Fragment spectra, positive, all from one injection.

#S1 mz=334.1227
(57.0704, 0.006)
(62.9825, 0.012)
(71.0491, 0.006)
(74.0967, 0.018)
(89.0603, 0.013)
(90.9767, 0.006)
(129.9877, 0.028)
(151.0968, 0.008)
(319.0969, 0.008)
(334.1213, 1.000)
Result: Fragments with one fitting formula: 151.0968 C6H15O4+, 89.0603 C4H9O2+, 74.0967 C4H12N+, 71.0491 C4H7O+, 57.0704 C4H9+. Tentative formulas, best first: C16H20N3O3S+ (56% of fragment height). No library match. RT 633 s.

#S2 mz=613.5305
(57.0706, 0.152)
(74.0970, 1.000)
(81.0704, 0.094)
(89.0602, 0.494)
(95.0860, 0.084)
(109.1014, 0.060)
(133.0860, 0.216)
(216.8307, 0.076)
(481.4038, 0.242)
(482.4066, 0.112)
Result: Fragments with one fitting formula: 133.0860 C6H13O3+, 109.1014 C8H13+, 95.0860 C7H11+, 89.0602 C4H9O2+, 81.0704 C6H9+, 74.0970 C4H12N+. Formula: undetermined. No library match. RT 636 s.

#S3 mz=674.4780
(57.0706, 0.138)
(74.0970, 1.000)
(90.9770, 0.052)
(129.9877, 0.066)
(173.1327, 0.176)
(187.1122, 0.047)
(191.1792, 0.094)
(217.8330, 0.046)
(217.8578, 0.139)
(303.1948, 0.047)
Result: Fragments with one fitting formula: 173.1327 C13H17+, 74.0970 C4H12N+. Formula: undetermined. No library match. RT 640 s.

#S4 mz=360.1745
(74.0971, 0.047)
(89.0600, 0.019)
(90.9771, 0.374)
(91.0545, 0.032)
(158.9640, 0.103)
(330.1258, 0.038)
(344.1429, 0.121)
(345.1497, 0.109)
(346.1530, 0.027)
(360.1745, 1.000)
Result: Fragments with one fitting formula: 91.0545 C7H7+, 89.0600 C4H9O2+, 74.0971 C4H12N+. Formula: undetermined. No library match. RT 641 s.

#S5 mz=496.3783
(57.0706, 0.123) C4H9+
(74.0971, 0.549) C4H12N+
(89.0602, 1.000)
(90.9771, 0.632)
(133.0860, 0.538)
(158.9640, 0.366)
(177.1124, 0.134)
(226.9509, 0.244)
(283.1759, 0.132)
(423.2907, 0.101) C28H39O3+
Result: Ion formula probably C32H50NO3+. RT 642 s.

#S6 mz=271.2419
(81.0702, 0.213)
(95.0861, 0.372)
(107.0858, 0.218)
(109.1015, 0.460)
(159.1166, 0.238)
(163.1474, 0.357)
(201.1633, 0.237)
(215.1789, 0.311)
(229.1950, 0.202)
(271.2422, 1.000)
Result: Neutral losses: C3H6 to 229.1950, C4H8 to 215.1789. Fragments with one fitting formula: 109.1015 C8H13+, 107.0858 C8H11+, 95.0861 C7H11+, 81.0702 C6H9+. Formula: undetermined. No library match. RT 643 s.

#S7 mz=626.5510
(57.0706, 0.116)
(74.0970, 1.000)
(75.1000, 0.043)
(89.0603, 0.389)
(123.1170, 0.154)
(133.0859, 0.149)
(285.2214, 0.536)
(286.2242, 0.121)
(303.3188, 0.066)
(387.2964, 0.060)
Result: Fragments with one fitting formula: 133.0859 C6H13O3+, 123.1170 C9H15+, 89.0603 C4H9O2+, 74.0970 C4H12N+. Formula: undetermined. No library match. RT 645 s.

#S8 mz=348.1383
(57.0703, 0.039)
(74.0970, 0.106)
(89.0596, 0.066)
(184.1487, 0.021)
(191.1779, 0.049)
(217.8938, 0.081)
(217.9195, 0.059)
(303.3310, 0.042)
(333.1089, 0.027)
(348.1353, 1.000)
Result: Fragments with one fitting formula: 89.0596 C4H9O2+, 74.0970 C4H12N+, 57.0703 C4H9+. Formula: undetermined. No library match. RT 647 s.

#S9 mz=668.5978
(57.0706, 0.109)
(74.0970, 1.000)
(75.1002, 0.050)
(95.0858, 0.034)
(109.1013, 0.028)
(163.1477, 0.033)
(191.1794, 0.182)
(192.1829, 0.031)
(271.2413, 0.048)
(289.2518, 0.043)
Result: Tentative formulas, best first: C44H78NO3+ (55% of fragment height). If C44H78NO3+: peaks explained: 191.1794 C14H23+, 57.0706 C4H9+. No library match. RT 648 s.

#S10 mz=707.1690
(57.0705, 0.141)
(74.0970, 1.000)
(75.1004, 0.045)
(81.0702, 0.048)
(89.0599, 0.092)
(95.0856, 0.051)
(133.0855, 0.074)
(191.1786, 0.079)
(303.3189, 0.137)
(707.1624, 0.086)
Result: Fragments with one fitting formula: 95.0856 C7H11+, 89.0599 C4H9O2+, 74.0970 C4H12N+, 57.0705 C4H9+. Formula: undetermined. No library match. RT 649 s.

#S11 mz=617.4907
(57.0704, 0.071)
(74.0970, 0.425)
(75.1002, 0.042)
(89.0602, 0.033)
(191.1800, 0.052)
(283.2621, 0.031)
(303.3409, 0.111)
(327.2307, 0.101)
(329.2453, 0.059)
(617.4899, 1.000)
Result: Fragments with one fitting formula: 89.0602 C4H9O2+, 74.0970 C4H12N+, 57.0704 C4H9+. Formula: undetermined. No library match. RT 651 s.

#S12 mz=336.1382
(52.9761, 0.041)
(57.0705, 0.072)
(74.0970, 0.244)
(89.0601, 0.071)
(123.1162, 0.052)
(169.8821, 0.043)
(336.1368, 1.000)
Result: Fragments with one fitting formula: 89.0601 C4H9O2+, 74.0970 C4H12N+. Formula: undetermined. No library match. RT 653 s.

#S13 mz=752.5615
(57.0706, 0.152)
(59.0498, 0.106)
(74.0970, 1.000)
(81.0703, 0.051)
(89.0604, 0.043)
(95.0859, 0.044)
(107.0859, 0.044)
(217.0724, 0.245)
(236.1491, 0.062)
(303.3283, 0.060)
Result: Fragments with one fitting formula: 81.0703 C6H9+, 74.0970 C4H12N+. Formula: undetermined. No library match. RT 655 s.

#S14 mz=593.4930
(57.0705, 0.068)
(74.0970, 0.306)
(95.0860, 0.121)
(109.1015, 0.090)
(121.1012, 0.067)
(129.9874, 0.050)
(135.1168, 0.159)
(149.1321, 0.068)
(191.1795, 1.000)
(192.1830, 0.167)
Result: Fragments with one fitting formula: 135.1168 C10H15+, 121.1012 C9H13+, 109.1015 C8H13+, 95.0860 C7H11+, 74.0970 C4H12N+. Tentative formulas, best first: C32H69N2O5S+ (72% of fragment height). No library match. RT 663 s.

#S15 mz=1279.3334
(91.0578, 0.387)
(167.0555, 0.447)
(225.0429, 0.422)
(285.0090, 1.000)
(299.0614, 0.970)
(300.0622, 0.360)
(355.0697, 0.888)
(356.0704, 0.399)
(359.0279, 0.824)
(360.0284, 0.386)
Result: Likely siloxane background ion. RT 666 s.

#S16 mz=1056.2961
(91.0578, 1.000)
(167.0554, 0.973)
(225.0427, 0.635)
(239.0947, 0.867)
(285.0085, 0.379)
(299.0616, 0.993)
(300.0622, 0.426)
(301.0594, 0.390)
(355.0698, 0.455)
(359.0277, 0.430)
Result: Likely siloxane background ion. RT 678 s.

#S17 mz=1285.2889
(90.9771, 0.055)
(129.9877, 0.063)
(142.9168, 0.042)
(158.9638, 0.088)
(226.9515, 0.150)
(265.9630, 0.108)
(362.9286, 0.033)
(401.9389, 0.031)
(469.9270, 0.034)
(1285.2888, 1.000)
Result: Formula: undetermined. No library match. RT 679 s.

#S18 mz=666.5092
(57.0707, 0.128) C4H9+
(74.0970, 1.000) C4H12N+
(75.1002, 0.036)
(90.9772, 0.259)
(158.9641, 0.184)
(226.9510, 0.176)
(299.2009, 0.318) C20H27O2+
(300.2038, 0.110)
(311.2941, 0.130)
(368.2204, 0.037)
Result: Ion formula probably C40H69NNaO5+. Another ion of the same compound would help confirm this. RT 685 s.

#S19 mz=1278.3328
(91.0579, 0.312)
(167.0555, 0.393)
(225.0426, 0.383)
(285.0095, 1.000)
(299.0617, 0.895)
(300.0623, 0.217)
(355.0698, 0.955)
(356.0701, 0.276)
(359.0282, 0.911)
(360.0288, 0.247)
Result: Likely siloxane background ion. RT 686 s.

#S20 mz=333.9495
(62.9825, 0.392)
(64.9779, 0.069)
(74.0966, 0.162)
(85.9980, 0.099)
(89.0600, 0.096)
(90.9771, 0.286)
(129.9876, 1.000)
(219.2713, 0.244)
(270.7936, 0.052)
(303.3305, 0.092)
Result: Likely inorganic or metal-containing ion. RT 722 s.

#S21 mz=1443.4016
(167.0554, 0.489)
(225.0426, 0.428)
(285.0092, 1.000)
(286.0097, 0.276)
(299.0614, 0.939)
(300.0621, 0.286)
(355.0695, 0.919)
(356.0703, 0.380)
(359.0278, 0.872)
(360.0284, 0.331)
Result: Likely siloxane background ion. RT 754 s.

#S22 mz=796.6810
(57.0706, 0.127) C4H9+
(74.0970, 1.000)
(75.1002, 0.052)
(95.0860, 0.043) C7H11+
(109.1013, 0.047) C8H13+
(121.1015, 0.033)
(135.1168, 0.031)
(191.1793, 0.216) C14H23+
(192.1830, 0.033)
(439.3578, 0.089) C30H47O2+
Result: Ion formula probably C51H90NO5+. RT 756 s.

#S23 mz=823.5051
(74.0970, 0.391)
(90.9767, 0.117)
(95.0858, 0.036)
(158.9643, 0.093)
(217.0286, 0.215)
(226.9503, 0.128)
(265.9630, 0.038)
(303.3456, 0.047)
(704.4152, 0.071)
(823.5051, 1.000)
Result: Fragments with one fitting formula: 95.0858 C7H11+, 74.0970 C4H12N+. Formula: undetermined. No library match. RT 760 s.

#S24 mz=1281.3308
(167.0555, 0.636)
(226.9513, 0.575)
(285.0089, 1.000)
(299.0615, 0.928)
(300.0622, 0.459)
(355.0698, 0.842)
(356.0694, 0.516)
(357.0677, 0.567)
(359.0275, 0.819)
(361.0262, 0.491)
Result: Likely siloxane background ion. RT 761 s.

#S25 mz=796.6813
(57.0706, 0.116) C4H9+
(74.0971, 1.000)
(95.0860, 0.060) C7H11+
(109.1014, 0.062) C8H13+
(121.1014, 0.052) C9H13+
(135.1170, 0.048) C10H15+
(191.1795, 0.307) C14H23+
(192.1827, 0.048)
(439.3571, 0.127) C30H47O2+
(440.3616, 0.049)
Result: Ion formula probably C51H90NO5+. RT 795 s.

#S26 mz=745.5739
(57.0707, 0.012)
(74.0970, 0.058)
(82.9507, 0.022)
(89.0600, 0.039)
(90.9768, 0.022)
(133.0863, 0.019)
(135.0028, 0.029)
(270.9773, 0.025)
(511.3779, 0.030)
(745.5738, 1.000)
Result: Ion formula probably C47H78NaO5+. Another ion of the same compound would help confirm this. RT 797 s.

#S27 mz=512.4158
(74.0968, 0.124)
(89.0602, 1.000) C4H9O2+
(90.9772, 0.316)
(106.9504, 0.157)
(107.9669, 0.076)
(133.0860, 0.526) C6H13O3+
(158.9635, 0.133)
(177.1119, 0.113) C8H17O4+
(226.9505, 0.101)
(327.1993, 0.077)
Result: [M+NH4]+ of C26H54O8; a weak lead is Dodecylheptaglycol, CCCCCCCCCCCCOCCOCCOCCOCCOCCOCCOCCO or something close to it. Likely class: Organooxygen compounds. This scan alone may not settle the call. RT 813 s.
Chance of each structure for C26H54O8 [M+NH4]+: Dodecylheptaglycol, CCCCCCCCCCCCOCCOCCOCCOCCOCCOCCOCCO, p=66% | something else, p=34%

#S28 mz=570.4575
(64.9778, 0.058)
(74.0968, 0.056)
(87.0446, 0.054) C4H7O2+
(89.0602, 1.000) C4H9O2+
(90.0635, 0.036)
(90.9772, 0.098)
(129.9880, 0.041)
(133.0860, 0.471) C6H13O3+
(177.1125, 0.130) C8H17O4+
(219.1483, 0.140)
Result: Ion formula probably C29H64NO9+. Likely class: Organooxygen compounds. This scan alone may not settle the call. RT 813 s.
Chance of each structure for C29H60O9 [M+NH4]+: CCCCCCCCCCCCCOCCOCCOCCOCCOCCOCCOCCOCCO, p=14% | something else, p=86%

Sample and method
Source given for the study: environmental samples
Instrument: Q Exactive HF
Preparation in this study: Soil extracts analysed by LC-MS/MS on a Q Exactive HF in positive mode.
This injection: method: positive mode LC-MS/MS, Q Exactive HF; material: forest soil; setting: forest
Dataset: Tuebingen Forest Soil Meta-Metabolome
